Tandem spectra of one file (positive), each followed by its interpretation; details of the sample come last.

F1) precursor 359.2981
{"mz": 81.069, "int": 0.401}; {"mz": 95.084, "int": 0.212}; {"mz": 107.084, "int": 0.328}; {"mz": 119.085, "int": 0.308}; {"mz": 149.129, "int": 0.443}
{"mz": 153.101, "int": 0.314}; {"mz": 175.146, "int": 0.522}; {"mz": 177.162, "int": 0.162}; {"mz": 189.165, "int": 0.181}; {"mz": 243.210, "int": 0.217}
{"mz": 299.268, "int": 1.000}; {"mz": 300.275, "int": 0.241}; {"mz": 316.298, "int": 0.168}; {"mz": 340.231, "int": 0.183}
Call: Candidate ion formulas, none certain: C18H39N4O3+ (score 0.33, explains 84%). tR 407 s.

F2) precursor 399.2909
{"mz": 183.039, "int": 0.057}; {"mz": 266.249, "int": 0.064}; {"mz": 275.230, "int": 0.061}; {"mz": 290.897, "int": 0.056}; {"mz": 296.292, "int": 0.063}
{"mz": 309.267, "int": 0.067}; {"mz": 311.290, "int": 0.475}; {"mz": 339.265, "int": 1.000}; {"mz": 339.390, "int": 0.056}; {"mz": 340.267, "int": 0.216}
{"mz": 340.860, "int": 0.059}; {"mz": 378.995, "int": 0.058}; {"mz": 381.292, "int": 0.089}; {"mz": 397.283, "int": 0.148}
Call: Ion formula probably C24H40NaO3+. This ion alone may not settle the call. Estimated probability 0.67. tR 408 s.
Annotated peaks: 339.265 C22H36NaO+

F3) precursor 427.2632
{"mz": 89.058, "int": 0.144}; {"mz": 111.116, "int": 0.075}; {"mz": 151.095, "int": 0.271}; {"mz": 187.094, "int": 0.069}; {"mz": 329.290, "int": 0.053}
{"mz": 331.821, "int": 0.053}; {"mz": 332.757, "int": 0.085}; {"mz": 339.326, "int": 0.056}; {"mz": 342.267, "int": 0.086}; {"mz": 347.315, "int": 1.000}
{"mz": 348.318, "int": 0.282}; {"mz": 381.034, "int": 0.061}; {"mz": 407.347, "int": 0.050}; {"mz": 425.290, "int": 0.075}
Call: Fragments with one fitting formula: 111.116 C8H15+, 89.058 C4H9O2+. tR 422 s.

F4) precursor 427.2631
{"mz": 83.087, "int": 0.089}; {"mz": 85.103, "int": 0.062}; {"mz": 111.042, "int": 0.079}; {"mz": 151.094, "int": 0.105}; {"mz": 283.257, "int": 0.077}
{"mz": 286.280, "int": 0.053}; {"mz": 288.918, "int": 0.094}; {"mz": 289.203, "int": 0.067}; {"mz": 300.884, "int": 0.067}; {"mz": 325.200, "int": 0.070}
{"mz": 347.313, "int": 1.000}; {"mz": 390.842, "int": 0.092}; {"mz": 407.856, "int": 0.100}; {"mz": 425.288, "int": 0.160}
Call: Fragments with one fitting formula: 85.103 C6H13+, 83.087 C6H11+. tR 424 s.

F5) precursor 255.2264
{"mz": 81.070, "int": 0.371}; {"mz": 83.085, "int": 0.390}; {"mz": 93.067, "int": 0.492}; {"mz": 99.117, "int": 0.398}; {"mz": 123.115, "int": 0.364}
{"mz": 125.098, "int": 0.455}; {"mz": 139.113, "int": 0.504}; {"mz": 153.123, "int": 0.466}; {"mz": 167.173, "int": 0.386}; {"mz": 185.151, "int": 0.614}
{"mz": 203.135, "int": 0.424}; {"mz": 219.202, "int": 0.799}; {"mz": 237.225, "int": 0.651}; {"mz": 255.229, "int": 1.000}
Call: Unknown. tR 427 s.

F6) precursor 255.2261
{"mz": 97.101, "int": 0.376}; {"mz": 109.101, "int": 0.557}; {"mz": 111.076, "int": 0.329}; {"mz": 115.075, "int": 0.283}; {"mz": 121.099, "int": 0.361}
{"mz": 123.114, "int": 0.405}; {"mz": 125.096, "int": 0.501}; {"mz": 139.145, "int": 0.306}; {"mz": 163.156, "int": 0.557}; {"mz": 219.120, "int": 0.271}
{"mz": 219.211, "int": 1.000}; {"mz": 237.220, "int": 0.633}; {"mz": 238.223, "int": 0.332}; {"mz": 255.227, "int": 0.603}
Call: No annotation. tR 428 s.

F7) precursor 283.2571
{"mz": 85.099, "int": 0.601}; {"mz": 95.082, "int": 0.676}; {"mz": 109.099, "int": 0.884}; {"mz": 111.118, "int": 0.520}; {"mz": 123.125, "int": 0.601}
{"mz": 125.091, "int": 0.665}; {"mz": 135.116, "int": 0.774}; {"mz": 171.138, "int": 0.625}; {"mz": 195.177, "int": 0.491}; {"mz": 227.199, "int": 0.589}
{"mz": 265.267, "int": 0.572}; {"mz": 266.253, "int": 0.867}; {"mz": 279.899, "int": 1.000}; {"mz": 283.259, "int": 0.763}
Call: Unassigned. tR 464 s.

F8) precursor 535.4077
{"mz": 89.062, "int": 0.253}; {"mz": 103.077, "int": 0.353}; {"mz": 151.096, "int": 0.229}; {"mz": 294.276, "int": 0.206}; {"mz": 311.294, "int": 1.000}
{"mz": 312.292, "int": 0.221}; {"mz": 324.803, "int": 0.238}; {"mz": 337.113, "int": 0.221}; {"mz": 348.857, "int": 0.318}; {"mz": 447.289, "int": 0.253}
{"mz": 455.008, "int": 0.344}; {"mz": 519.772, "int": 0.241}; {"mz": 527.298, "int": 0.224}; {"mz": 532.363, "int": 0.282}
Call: Fragments with one fitting formula: 103.077 C5H11O2+, 89.062 C4H9O2+. tR 474 s.

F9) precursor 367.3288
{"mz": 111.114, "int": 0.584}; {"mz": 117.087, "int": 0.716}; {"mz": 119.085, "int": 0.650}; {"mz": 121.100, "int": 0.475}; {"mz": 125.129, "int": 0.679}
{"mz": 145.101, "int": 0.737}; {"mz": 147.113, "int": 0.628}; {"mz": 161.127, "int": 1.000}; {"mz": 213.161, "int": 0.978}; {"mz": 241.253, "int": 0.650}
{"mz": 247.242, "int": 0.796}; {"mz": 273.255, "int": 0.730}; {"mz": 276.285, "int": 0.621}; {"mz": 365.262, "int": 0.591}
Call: Candidate ion formulas, none certain: C22H43N2O2+ (score 0.10, explains 70%). tR 475 s.

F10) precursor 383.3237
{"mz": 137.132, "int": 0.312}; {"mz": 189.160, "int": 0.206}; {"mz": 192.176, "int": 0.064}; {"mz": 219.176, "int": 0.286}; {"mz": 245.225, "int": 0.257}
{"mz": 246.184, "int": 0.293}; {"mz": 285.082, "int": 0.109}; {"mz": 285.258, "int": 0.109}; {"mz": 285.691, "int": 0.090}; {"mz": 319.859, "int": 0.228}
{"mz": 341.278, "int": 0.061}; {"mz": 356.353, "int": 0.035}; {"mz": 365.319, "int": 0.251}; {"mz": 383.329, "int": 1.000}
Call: Candidate ion formulas, none certain: C22H43N2O3+ (score 0.13, explains 55%). Neutral losses: C3H6 to 341.278. tR 489 s.

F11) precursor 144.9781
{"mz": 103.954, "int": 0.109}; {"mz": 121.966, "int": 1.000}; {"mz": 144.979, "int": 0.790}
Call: Reads as inorganic or metal-containing ion. A better scan would help confirm this. Estimated probability 0.78. tR 499 s.

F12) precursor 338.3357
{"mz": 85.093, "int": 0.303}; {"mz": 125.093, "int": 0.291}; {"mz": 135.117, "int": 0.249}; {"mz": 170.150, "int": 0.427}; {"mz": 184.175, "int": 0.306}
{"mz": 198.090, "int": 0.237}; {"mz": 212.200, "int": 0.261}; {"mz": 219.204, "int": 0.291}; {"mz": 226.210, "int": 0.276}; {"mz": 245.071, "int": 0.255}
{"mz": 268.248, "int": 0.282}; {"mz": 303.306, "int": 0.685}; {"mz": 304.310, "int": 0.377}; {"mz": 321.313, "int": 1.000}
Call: Fragments with one fitting formula: 135.117 C10H15+. tR 501 s.

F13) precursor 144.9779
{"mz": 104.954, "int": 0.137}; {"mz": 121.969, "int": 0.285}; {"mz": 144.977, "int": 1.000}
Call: Reads as inorganic or metal-containing ion. A better scan would help confirm this. Estimated probability 0.77. tR 503 s.

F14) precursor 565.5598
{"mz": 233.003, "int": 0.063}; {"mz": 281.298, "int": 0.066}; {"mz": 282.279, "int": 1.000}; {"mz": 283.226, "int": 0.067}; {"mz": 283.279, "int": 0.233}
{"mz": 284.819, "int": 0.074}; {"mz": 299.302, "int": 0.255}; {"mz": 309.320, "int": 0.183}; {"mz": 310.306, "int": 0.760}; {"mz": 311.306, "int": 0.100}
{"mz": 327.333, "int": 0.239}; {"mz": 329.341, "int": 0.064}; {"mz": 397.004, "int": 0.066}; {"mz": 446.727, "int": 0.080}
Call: Composition C36H73N2O2+; not identified further. A better scan would help confirm this. tR 517 s.

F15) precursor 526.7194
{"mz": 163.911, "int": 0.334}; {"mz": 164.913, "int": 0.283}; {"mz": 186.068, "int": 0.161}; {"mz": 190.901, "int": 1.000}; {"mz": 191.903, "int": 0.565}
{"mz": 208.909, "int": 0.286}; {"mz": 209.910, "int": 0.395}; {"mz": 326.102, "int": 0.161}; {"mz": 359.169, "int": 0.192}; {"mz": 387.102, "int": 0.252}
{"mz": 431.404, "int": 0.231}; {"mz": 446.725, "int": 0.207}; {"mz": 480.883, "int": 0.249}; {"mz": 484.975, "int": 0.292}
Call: Reads as inorganic or metal-containing ion. A better scan would help confirm this. Estimated probability 0.57. tR 536 s.

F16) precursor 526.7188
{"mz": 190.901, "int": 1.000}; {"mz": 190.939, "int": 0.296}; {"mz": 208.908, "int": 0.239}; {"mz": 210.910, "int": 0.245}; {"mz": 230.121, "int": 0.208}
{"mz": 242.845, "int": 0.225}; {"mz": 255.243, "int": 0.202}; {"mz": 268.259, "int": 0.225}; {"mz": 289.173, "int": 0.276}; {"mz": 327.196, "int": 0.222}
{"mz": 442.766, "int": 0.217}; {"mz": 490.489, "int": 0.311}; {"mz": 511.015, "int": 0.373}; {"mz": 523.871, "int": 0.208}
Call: Reads as inorganic or metal-containing ion. A better scan would help confirm this. Estimated probability 0.60. tR 540 s.

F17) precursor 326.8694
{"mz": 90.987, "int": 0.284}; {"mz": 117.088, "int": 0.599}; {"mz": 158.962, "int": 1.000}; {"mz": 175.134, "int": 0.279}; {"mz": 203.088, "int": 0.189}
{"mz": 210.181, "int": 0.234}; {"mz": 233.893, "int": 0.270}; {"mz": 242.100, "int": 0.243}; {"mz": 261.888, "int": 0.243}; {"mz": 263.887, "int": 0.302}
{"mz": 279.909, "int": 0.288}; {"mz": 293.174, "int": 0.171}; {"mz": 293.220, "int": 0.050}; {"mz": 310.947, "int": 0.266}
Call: Reads as inorganic or metal-containing ion. A better scan would help confirm this. Estimated probability 0.71. tR 549 s.

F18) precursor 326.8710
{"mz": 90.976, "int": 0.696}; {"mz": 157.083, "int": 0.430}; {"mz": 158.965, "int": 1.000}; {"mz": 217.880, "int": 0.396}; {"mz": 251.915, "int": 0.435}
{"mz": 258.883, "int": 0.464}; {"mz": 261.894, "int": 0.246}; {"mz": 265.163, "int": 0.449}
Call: Reads as inorganic or metal-containing ion. A better scan would help confirm this. Estimated probability 0.64. tR 550 s.

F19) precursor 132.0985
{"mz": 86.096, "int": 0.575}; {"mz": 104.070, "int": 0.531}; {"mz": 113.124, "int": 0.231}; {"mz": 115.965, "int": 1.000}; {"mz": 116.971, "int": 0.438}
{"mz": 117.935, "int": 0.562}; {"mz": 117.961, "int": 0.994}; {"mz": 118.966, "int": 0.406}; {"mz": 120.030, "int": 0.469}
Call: Unassigned. tR 553 s.

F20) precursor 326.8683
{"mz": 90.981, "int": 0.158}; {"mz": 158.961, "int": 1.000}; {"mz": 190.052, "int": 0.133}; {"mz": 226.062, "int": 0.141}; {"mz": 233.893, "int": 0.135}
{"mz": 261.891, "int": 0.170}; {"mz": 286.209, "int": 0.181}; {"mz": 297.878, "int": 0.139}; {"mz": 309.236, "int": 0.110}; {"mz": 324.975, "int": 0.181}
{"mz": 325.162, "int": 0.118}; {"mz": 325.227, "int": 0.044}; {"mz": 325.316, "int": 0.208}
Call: Reads as inorganic or metal-containing ion. A better scan would help confirm this. Estimated probability 0.72. tR 560 s.

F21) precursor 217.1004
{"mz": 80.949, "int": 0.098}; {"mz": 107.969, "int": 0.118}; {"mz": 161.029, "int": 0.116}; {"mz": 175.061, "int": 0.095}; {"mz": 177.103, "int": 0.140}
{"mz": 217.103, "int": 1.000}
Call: Reads as inorganic or metal-containing ion. A better scan would help confirm this. Estimated probability 0.77. tR 574 s.

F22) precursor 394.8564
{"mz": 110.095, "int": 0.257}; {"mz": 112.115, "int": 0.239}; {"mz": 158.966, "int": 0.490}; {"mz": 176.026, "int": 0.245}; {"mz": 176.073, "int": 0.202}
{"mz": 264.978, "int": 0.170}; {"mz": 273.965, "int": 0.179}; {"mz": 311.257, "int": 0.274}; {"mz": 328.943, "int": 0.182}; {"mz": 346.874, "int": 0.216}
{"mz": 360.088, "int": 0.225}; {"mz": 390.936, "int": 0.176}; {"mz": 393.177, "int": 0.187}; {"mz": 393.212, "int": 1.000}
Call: Reads as inorganic or metal-containing ion. A better scan would help confirm this. Estimated probability 0.76. tR 575 s.

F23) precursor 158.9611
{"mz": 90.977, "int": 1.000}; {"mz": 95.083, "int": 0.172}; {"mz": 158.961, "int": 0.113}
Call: Reads as inorganic or metal-containing ion. A better scan would help confirm this. Estimated probability 0.76. tR 578 s.

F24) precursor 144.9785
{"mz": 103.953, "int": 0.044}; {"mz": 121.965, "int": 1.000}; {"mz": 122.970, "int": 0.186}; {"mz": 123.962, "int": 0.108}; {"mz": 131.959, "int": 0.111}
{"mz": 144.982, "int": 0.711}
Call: Reads as inorganic or metal-containing ion. A better scan would help confirm this. Estimated probability 0.63. tR 582 s.

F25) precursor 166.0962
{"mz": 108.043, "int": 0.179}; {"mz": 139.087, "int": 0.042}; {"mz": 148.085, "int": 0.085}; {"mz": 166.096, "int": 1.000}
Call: Ion formula probably C8H12N3O+. A better scan would help confirm this. Estimated probability 0.73. tR 584 s.
Annotated peaks: 166.096 precursor; 148.085 C8H10N3+; 139.087 C7H11N2O+; 108.043 C6H6NO+

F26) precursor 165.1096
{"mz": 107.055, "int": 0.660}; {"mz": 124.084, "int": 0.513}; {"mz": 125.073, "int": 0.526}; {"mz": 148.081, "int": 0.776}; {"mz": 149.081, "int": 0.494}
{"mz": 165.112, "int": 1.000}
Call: Ion formula probably C6H14N4Na+. A better scan would help confirm this. tR 586 s.

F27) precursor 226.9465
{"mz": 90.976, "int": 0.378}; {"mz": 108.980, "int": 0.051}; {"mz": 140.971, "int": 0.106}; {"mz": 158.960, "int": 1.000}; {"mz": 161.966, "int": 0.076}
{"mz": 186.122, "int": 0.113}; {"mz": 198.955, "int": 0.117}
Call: Reads as inorganic or metal-containing ion. A better scan would help confirm this. Estimated probability 0.70. tR 587 s.

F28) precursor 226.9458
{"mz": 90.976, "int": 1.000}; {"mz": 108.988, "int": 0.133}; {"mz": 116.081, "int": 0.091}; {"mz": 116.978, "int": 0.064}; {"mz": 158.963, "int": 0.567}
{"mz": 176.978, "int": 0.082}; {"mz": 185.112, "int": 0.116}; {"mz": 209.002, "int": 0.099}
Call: Reads as inorganic or metal-containing ion. A better scan would help confirm this. Estimated probability 0.75. tR 588 s.

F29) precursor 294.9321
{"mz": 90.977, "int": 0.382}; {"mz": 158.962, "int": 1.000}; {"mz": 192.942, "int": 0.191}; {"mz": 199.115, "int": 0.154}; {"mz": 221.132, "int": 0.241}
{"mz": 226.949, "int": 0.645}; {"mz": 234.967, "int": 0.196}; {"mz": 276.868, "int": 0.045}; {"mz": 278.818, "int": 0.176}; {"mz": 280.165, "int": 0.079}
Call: Reads as inorganic or metal-containing ion. Estimated probability 0.80. tR 588 s.

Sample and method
Organism: Homo sapiens
Mass spectrometer: maXis
Sample metadata: method: C18 reverse phase, ESI positive, maXis; clinical group: healthy; material: facial skin swab; extract: ethanol-water 1:1
Study: Shiseido skin samples
MassIVE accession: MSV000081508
